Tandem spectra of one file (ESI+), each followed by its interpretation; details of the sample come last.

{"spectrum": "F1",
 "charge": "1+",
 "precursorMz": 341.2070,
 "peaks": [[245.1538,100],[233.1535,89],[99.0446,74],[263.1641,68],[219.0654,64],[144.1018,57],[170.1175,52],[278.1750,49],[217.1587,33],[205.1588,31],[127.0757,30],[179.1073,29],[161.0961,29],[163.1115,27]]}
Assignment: [M+H]+ of C17H28N2O5; a weak lead is Perindoprilat, CCCC(NC(C)C(=O)N1C(C(=O)O)CC2CCCCC21)C(=O)O or something close to it. Estimated probability 0.61. RT 4.3 min.
Fragment ions: 278.1750 = C16H24NO3+; 263.1641 = C16H23O3+; 245.1538 = C16H21O2+; 233.1535 = C15H21O2+; 217.1587 = C15H21O+; 205.1588 = C14H21O+; 179.1073 = C11H15O2+; 170.1175 = C9H16NO2+; 163.1115 = C11H15O+; 161.0961 = C11H13O+; 144.1018 = C7H14NO2+; 127.0757 = C7H11O2+; 99.0446 = C5H7O2+
Chance of each structure for C17H28N2O5 [M+H]+: 61% Perindoprilat, CCCC(NC(C)C(=O)N1C(C(=O)O)CC2CCCCC21)C(=O)O; 39% other

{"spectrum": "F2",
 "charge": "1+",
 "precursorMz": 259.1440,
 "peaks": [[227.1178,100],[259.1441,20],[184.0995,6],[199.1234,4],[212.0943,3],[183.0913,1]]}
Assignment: C15H19N2O2+; most likely C15H18N2O2 as [M+H]+. No structure assigned. Estimated probability 0.86. RT 4.4 min.
Fragment ions: 259.1441 = precursor; 227.1178 = C14H15N2O+; 199.1234 = C13H15N2+

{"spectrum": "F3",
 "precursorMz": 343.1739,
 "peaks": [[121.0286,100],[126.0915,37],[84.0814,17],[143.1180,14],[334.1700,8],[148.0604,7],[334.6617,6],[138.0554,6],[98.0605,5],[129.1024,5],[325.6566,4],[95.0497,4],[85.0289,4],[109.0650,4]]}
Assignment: By mass alone: 143.1180 C7H15N2O+, 138.0554 C7H8NO2+, 126.0915 C7H12NO+, 84.0814 C5H10N+. Possible markers: 84.0814 (lysine or pipecolate immonium). Formula: undetermined. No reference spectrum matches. RT 4.4 min.

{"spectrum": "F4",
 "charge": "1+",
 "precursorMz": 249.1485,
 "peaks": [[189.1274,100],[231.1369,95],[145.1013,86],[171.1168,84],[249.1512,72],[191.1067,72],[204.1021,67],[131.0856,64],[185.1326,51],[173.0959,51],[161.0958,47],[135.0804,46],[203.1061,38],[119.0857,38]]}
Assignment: Mass differences fit C2H4O2 to 189.1274, CH2O2 + H2O to 185.1326. By mass alone: 171.1168 C13H15+, 145.1013 C11H13+, 135.0804 C9H11O+, 131.0856 C10H11+, 119.0857 C9H11+. Formula: undetermined. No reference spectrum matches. RT 4.4 min.

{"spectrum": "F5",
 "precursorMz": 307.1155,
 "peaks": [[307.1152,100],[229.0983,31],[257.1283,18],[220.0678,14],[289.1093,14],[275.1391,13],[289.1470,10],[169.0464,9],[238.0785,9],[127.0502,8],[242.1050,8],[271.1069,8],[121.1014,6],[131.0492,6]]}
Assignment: By mass alone: 127.0502 C5H7N2O2+, 121.1014 C9H13+. Formula: undetermined. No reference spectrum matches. RT 4.4 min.

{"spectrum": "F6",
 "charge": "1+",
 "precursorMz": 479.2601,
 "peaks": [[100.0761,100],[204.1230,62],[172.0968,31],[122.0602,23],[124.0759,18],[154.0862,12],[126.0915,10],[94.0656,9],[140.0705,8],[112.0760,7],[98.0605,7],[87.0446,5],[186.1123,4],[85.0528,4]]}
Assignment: By mass alone: 172.0968 C8H14NO3+, 154.0862 C8H12NO2+, 140.0705 C7H10NO2+, 126.0915 C7H12NO+, 124.0759 C7H10NO+, 122.0602 C7H8NO+, 112.0760 C6H10NO+, 100.0761 C5H10NO+, 98.0605 C5H8NO+, 94.0656 C6H8N+. Tentative formulas, best first: C21H39N2O10+, score 0.20. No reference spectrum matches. RT 4.4 min.

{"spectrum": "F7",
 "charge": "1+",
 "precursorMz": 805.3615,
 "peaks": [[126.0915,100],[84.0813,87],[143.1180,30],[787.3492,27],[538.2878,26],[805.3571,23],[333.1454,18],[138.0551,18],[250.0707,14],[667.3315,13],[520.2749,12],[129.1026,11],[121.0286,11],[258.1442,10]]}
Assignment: By mass alone: 143.1180 C7H15N2O+, 138.0551 C7H8NO2+, 129.1026 C6H13N2O+, 126.0915 C7H12NO+, 84.0813 C5H10N+. Possible markers: 84.0813 (lysine or pipecolate immonium). Formula: undetermined. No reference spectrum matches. RT 4.4 min.

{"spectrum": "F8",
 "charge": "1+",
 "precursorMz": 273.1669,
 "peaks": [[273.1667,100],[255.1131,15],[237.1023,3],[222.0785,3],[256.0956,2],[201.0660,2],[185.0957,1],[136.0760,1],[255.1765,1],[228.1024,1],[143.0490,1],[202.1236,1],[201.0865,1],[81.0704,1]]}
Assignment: Ion formula C12H26NaO5+; adduct and structure open. Another ion of the same compound would help confirm this. RT 4.5 min.

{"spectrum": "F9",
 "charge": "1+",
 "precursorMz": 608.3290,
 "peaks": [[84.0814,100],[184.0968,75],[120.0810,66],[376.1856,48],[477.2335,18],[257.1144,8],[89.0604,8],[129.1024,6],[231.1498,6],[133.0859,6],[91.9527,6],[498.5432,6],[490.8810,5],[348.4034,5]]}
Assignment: By mass alone: 133.0859 C6H13O3+, 129.1024 C6H13N2O+, 120.0810 C8H10N+, 89.0604 C4H9O2+, 84.0814 C5H10N+. Possible markers: 120.0810 (phenylalanine immonium), 84.0814 (lysine or pipecolate immonium). Formula: undetermined. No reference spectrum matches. RT 4.5 min.

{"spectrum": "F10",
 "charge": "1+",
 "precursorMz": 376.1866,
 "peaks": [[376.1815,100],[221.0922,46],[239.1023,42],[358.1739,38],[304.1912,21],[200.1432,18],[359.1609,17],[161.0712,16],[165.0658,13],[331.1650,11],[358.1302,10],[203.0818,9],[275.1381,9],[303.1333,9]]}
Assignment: Mass differences fit NH3 to 359.1609. Formula: undetermined. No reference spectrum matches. RT 4.6 min.

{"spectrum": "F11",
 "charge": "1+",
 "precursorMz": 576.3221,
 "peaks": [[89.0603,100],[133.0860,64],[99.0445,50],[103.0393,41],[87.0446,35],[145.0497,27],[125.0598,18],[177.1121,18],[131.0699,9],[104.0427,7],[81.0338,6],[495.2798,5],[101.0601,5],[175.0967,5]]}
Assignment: C24H50NO14+; most likely C24H46O14 as [M+NH4]+. No structure assigned. Estimated probability 0.74. RT 4.6 min.
Fragment ions: 495.2798 = C23H43O11+; 177.1121 = C8H17O4+; 175.0967 = C8H15O4+; 145.0497 = C6H9O4+; 133.0860 = C6H13O3+; 131.0699 = C6H11O3+; 125.0598 = C7H9O2+; 103.0393 = C4H7O3+; 101.0601 = C5H9O2+; 99.0445 = C5H7O2+; 89.0603 = C4H9O2+; 87.0446 = C4H7O2+; 81.0338 = C5H5O+
Chance of each structure for C24H46O14 [M+NH4]+: 37% O=C(O)CCOCCOCCOCCOCCOCCOCCOCCOCCOCCOCCC(=O)O; 63% other

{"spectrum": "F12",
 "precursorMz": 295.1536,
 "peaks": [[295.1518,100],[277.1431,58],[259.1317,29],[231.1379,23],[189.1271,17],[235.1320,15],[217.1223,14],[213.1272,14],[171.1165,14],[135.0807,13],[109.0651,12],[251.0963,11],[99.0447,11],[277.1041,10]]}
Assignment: Mass differences fit H2O to 277.1431, CH2O2 + H2O to 231.1379. By mass alone: 135.0807 C9H11O+, 109.0651 C7H9O+, 99.0447 C5H7O2+. Formula: undetermined. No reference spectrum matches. RT 4.6 min.

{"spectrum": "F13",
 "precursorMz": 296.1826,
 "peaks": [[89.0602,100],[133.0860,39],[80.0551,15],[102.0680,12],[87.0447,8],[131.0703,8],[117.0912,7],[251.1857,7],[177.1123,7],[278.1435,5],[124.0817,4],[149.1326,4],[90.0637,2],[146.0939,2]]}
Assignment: By mass alone: 133.0860 C6H13O3+, 131.0703 C6H11O3+, 117.0912 C6H13O2+, 89.0602 C4H9O2+, 87.0447 C4H7O2+. Possible markers: 133.0860 (polyethylene glycol unit), 89.0602 (polyethylene glycol unit). Tentative formulas, best first: C14H27NNaO4+, score 0.09. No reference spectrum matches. RT 4.6 min.

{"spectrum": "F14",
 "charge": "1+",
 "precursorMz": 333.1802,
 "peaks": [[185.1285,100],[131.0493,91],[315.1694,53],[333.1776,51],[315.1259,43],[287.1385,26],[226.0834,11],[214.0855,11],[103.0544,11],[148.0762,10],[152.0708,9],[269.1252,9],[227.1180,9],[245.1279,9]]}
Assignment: Tentative composition C18H25N2O4+. Estimated probability 0.68. RT 4.6 min.
Fragment ions: 227.1180 = C14H15N2O+; 185.1285 = C9H17N2O2+; 152.0708 = C8H10NO2+; 148.0762 = C9H10NO+; 131.0493 = C9H7O+; 103.0544 = C8H7+
Chance of each structure for C18H24N2O4 [M+H]+: 18% grandiamide D, C=C(C(=O)NCCCCNC(=O)C=Cc1ccccc1)C(O)CO; 82% other

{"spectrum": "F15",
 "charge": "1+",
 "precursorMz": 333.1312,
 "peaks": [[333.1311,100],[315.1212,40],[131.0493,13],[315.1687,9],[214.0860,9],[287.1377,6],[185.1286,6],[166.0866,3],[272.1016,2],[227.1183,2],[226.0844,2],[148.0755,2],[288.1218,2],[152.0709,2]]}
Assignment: Mass differences fit H2O to 315.1212. Formula: undetermined. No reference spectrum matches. RT 4.7 min.

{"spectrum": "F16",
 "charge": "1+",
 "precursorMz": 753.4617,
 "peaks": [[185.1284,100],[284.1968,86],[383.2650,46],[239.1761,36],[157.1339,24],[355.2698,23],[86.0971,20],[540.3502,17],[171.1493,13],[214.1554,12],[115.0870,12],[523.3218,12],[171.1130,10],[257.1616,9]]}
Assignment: By mass alone: 171.1493 C9H19N2O+, 171.1130 C8H15N2O2+, 157.1339 C8H17N2O+, 115.0870 C5H11N2O+, 86.0971 C5H12N+. Possible markers: 86.0971 (leucine or isoleucine immonium). Formula: undetermined. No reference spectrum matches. RT 4.7 min.

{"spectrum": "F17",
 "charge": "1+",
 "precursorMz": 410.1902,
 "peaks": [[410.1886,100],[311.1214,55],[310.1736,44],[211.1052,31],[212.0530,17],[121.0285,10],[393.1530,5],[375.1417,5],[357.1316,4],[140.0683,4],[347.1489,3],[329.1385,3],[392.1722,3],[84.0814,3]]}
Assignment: C17H29N3NaO7+; most likely C17H29N3O7 as [M+Na]+. No structure assigned. Another ion of the same compound would help confirm this. Estimated probability 0.89. RT 4.7 min.
Fragment ions: 410.1886 = precursor; 311.1214 = C12H20N2NaO6+; 310.1736 = C13H25N3NaO4+; 212.0530 = C7H11NNaO5+; 211.1052 = C8H16N2NaO3+; 140.0683 = C5H11NNaO2+; 121.0285 = C7H5O2+; 84.0814 = C5H10N+

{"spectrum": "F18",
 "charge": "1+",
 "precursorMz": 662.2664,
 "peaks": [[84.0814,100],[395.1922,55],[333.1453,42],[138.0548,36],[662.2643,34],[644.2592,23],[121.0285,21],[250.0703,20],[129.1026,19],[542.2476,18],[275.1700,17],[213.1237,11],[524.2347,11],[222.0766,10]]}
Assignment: Mass differences fit H2O to 644.2592. By mass alone: 138.0548 C7H8NO2+, 129.1026 C6H13N2O+, 84.0814 C5H10N+. Possible markers: 84.0814 (lysine or pipecolate immonium). Tentative formulas, best first: C30H40N5O12+, score 0.08. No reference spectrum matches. RT 4.7 min.

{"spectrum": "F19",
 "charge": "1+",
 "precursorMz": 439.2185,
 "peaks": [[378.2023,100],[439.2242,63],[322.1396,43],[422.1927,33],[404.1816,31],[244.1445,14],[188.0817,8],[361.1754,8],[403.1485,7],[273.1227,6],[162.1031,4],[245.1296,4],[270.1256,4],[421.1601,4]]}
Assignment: Mass differences fit NH3 to 422.1927, H2O + NH3 to 404.1816. Tentative formulas, best first: C20H31N4O7+, score 0.90. If C20H31N4O7+: main product ions: 422.1927 C20H28N3O7+, 404.1816 C20H26N3O6+, 378.2023 C19H28N3O5+, 361.1754 C19H25N2O5+, 322.1396 C15H20N3O5+, 244.1445 C14H18N3O+, 188.0817 C10H10N3O+, 162.1031 C9H12N3+. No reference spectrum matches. RT 4.8 min.

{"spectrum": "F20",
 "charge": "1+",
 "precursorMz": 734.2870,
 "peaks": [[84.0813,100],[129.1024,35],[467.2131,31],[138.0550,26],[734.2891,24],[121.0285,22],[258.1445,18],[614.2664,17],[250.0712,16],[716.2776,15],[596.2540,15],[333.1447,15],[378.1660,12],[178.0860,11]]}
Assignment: Mass differences fit H2O to 716.2776. By mass alone: 138.0550 C7H8NO2+, 129.1024 C6H13N2O+, 84.0813 C5H10N+. Possible markers: 84.0813 (lysine or pipecolate immonium). Formula: undetermined. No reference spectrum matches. RT 4.8 min.

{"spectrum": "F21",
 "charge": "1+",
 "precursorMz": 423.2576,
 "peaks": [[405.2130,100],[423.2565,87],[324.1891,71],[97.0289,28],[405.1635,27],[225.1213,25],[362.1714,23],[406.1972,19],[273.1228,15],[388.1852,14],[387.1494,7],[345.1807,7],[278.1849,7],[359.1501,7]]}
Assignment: Ion formula C19H36N4NaO5+; adduct and structure open. Another ion of the same compound would help confirm this. RT 4.8 min.

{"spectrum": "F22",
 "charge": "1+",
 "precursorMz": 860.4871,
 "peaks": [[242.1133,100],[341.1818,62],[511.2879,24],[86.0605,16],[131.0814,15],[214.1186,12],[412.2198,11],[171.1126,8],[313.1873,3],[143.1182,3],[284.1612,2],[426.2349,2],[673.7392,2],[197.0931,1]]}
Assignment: By mass alone: 131.0814 C5H11N2O2+, 86.0605 C4H8NO+. Formula: undetermined. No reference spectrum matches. RT 4.8 min.

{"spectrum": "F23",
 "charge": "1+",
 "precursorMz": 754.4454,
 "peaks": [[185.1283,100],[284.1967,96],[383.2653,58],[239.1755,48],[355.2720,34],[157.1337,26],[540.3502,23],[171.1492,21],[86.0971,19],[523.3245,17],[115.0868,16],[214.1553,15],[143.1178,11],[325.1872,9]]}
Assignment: By mass alone: 171.1492 C9H19N2O+, 157.1337 C8H17N2O+, 143.1178 C7H15N2O+, 115.0868 C5H11N2O+, 86.0971 C5H12N+. Possible markers: 86.0971 (leucine or isoleucine immonium). Formula: undetermined. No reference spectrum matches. RT 4.9 min.

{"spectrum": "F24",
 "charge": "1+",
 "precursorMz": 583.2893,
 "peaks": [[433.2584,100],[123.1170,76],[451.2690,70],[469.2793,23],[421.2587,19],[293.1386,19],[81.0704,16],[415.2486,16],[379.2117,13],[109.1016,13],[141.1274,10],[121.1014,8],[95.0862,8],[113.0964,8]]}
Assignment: Tentative composition C33H43O9+. Estimated probability 0.84. RT 4.9 min.
Fragment ions: 451.2690 = C25H39O7+; 433.2584 = C25H37O6+; 421.2587 = C24H37O6+; 415.2486 = C25H35O5+; 379.2117 = C21H31O6+; 293.1386 = C16H21O5+; 141.1274 = C9H17O+; 123.1170 = C9H15+; 121.1014 = C9H13+; 113.0964 = C7H13O+; 109.1016 = C8H13+; 95.0862 = C7H11+; 81.0704 = C6H9+

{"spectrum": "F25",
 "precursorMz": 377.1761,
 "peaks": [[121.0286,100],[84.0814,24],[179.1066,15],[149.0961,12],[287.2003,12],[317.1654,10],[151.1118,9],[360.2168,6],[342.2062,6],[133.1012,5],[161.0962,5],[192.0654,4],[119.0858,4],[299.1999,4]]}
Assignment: By mass alone: 151.1118 C10H15O+, 149.0961 C10H13O+, 133.1012 C10H13+, 84.0814 C5H10N+. Possible markers: 84.0814 (lysine or pipecolate immonium). Formula: undetermined. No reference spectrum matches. RT 5.1 min.

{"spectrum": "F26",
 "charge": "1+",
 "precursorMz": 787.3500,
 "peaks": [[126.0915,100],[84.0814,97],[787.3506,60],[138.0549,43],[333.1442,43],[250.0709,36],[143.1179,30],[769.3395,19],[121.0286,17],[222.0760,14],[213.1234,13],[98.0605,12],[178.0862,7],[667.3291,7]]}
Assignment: By mass alone: 143.1179 C7H15N2O+, 138.0549 C7H8NO2+, 126.0915 C7H12NO+, 98.0605 C5H8NO+, 84.0814 C5H10N+. Possible markers: 84.0814 (lysine or pipecolate immonium). Formula: undetermined. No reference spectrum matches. RT 5.1 min.

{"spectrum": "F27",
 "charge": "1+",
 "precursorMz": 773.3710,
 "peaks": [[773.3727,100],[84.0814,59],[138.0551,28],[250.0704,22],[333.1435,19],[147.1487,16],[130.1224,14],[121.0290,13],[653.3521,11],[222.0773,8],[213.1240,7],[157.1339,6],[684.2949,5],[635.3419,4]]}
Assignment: By mass alone: 157.1339 C8H17N2O+, 138.0551 C7H8NO2+, 84.0814 C5H10N+. Possible markers: 84.0814 (lysine or pipecolate immonium). Formula: undetermined. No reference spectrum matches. RT 5.1 min.

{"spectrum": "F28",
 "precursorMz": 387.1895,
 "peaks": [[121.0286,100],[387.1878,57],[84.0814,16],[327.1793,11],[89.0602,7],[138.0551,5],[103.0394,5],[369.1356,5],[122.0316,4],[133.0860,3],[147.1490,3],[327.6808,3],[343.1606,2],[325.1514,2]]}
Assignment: By mass alone: 138.0551 C7H8NO2+, 89.0602 C4H9O2+, 84.0814 C5H10N+. Possible markers: 84.0814 (lysine or pipecolate immonium). Formula: undetermined. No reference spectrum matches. RT 5.1 min.

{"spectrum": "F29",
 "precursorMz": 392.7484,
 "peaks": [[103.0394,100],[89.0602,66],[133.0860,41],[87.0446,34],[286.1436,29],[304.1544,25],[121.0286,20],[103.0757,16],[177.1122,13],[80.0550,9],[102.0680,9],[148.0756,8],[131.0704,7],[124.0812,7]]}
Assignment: By mass alone: 148.0756 C9H10NO+, 133.0860 C6H13O3+, 131.0704 C6H11O3+, 103.0757 C5H11O2+, 103.0394 C4H7O3+, 89.0602 C4H9O2+, 87.0446 C4H7O2+. Possible markers: 133.0860 (polyethylene glycol unit), 89.0602 (polyethylene glycol unit). Formula: undetermined. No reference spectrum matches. RT 5.1 min.

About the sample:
Source given for the study: environmental samples
Mass spectrometer: Q Exactive
Preparation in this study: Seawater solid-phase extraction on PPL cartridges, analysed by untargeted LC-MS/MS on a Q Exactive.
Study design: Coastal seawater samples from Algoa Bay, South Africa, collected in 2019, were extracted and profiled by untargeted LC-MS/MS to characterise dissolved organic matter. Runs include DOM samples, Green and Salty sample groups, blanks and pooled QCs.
Extract: PPL solid-phase extraction
Material: coastal sea water DOM
Study: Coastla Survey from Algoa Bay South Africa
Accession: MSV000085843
